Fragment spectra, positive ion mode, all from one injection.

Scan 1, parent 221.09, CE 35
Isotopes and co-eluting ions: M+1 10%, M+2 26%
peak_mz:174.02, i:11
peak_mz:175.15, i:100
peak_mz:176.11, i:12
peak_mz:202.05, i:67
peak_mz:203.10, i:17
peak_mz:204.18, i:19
Tentative composition C11H13N2O3+. This spectrum alone may not be enough to confirm it. tR 963 s.

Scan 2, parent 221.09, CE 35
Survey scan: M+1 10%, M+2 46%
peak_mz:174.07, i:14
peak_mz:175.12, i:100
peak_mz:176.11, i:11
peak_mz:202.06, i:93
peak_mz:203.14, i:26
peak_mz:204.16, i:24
Tentative composition C11H13N2O3+. This spectrum alone may not be enough to confirm it. tR 965 s.

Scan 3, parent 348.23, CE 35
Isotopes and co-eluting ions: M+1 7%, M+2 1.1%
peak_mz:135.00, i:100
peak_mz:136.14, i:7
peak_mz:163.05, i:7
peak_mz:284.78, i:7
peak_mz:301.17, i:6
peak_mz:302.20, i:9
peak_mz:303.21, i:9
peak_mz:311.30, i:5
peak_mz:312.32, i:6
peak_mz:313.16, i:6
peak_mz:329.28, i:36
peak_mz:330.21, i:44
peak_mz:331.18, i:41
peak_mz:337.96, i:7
Tentative composition C24H30NO+. This spectrum alone may not be enough to confirm it. tR 988 s.

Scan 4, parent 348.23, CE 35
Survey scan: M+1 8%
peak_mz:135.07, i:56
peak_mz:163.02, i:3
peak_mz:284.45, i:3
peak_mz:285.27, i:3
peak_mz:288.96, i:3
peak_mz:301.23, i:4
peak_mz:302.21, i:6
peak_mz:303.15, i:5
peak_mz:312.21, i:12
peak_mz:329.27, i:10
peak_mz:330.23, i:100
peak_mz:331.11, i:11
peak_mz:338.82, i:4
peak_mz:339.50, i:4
Tentative composition C24H30NO+. This spectrum alone may not be enough to confirm it. tR 990 s.

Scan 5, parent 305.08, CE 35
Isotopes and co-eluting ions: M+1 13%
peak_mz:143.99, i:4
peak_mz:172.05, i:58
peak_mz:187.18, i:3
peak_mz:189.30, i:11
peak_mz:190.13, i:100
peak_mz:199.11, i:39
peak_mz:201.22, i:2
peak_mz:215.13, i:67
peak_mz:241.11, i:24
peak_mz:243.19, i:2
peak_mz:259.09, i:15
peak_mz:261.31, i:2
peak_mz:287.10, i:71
Tentative composition C14H13N2O6+. This spectrum alone may not be enough to confirm it. tR 996 s.

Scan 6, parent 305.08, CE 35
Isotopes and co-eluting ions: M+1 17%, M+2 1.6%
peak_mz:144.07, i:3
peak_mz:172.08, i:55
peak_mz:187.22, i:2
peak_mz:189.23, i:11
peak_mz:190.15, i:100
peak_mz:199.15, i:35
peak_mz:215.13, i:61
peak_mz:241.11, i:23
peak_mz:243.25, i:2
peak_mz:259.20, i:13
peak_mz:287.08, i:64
Tentative composition C14H13N2O6+. This spectrum alone may not be enough to confirm it. tR 997 s.

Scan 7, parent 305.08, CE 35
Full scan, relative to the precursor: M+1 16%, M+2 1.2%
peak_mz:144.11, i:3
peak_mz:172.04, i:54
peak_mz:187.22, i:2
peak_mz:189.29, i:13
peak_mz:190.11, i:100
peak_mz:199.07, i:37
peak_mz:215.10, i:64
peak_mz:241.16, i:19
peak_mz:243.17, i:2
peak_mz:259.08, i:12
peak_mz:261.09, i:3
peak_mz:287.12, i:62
Tentative composition C14H13N2O6+. This spectrum alone may not be enough to confirm it. tR 999 s.

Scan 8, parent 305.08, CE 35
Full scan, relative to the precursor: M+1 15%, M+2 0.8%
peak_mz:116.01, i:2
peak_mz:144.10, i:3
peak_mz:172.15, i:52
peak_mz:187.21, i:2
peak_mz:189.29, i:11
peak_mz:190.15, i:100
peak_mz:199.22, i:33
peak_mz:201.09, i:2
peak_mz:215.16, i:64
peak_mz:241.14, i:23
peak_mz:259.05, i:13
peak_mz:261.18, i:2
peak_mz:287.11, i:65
Tentative composition C14H13N2O6+. This spectrum alone may not be enough to confirm it. tR 1003 s.

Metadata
Listed for the study as a whole: Medicago truncatula, blank sample
Acquired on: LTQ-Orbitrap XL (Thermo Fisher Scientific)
Sample metadata: organism: Medicago truncatula; cultivar: Jemalong A17; tissue: shoot; treatment: 13C-labeled
Project: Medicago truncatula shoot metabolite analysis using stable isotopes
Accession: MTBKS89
